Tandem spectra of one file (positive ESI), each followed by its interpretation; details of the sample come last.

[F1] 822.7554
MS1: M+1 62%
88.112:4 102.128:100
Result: Tentative composition C51H100NO6+. Eluted at 12.8 min. CE 22.5.

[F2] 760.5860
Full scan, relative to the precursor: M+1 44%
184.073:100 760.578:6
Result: C42H83NO8P+; most likely C42H82NO8P as [M+H]+. No structure assigned. Eluted at 13.4 min. CE 22.5.
Fragment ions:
184.073 C5H15NO4P+
760.578 C42H83NO8P+ precursor

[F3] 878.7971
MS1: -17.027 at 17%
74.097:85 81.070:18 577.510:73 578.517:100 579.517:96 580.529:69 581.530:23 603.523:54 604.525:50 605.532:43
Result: Small ions: 81.070 C6H9+, 74.097 C4H12N+. Eluted at 14.4 min. CE 22.5.

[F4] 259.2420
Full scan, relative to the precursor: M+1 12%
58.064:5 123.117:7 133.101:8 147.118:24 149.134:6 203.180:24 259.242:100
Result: Tentative composition C19H31+. Eluted at 14.8 min. CE 22.5.
Fragment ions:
123.117 C9H15+ (C10H16 lost)
133.101 C10H13+ (C9H18 lost)
147.118 C11H15+ (C8H16 lost)
203.180 C15H23+ (C4H8 lost)
259.242 C19H31+ precursor

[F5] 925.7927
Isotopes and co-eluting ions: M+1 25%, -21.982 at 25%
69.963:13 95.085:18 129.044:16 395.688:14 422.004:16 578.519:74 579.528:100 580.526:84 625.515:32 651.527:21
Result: Tentative composition C58H105N2O6+. Another ion of the same compound would help confirm this. Eluted at 14.0 min. CE 22.5.
Fragment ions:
95.085 C7H11+
129.044 C8H5N2+
578.519 C39H66N2O+•
579.528 C39H67N2O+
651.527 C38H71N2O6+

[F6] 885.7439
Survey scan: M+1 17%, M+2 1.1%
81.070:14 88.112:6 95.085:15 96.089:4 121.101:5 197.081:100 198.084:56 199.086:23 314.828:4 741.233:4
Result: Small ions: 121.101 C9H13+, 95.085 C7H11+, 88.112 C5H14N+, 81.070 C6H9+. Eluted at 12.7 min. CE 22.5.

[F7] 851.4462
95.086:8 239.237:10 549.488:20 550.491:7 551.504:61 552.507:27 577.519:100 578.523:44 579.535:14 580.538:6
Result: Small ions: 95.086 C7H11+. Eluted at 14.6 min. CE 22.5.

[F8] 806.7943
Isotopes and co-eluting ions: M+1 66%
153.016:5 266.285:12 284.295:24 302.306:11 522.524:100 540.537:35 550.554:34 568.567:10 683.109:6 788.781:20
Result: Tentative composition C52H104NO4+. Eluted at 14.0 min. CE 22.5.
Fragment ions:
266.285 C18H36N+
284.295 C18H38NO+
302.306 C18H40NO2+
522.524 C34H68NO2+
540.537 C34H70NO3+
550.554 C36H72NO2+
568.567 C36H74NO3+
788.781 C52H102NO3+ (H2O lost)

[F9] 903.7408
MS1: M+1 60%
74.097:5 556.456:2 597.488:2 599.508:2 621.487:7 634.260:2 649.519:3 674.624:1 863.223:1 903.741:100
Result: The ion is C57H100NaO6+. This scan alone may not settle the call. Eluted at 14.1 min. CE 22.5.

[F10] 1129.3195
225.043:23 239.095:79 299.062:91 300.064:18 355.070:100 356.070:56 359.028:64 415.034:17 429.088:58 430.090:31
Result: Likely siloxane background ion. Eluted at 12.9 min. CE 22.5.

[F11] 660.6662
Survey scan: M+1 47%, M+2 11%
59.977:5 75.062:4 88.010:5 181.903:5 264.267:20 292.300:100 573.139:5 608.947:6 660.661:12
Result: Likely the lipid Cer 44:1;O2 (C44H87NO3, [M+H-H2O]+). Eluted at 12.8 min. CE 22.5.
Fragment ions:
264.267 C18H34N+
292.300 C20H38N+
660.661 C44H86NO2+ precursor

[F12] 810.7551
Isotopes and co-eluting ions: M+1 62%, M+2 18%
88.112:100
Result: Tentative composition C50H100NO6+. Likely class: Glycerolipids. Eluted at 13.3 min. CE 22.5.

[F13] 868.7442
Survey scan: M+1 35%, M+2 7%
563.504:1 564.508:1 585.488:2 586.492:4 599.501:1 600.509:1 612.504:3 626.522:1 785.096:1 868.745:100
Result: Tentative composition C56H99O6+. The selected precursor is its M+1 isotope peak. Eluted at 14.4 min. CE 22.5.

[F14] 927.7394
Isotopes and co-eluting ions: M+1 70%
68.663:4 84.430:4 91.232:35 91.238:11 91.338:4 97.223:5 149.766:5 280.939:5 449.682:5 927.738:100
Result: The ion is C59H100NaO6+. This scan alone may not settle the call. Eluted at 13.8 min. CE 22.5.

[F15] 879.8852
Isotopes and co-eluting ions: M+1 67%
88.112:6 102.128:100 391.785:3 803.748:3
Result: Small ions: 102.128 C6H16N+, 88.112 C5H14N+. Eluted at 13.5 min. CE 22.5.

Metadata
Organism: Homo sapiens
Acquired on: Thermo Q Exactive Orbitrap
This injection: strain: HepG2; method: Reversed phase; Acquity CSH C18 (100 x 2.1mm, 1.7um); material: HepG2 cells; time: 24 h; treatment: desaturase inhibitor; variable: SDC_i
Dataset: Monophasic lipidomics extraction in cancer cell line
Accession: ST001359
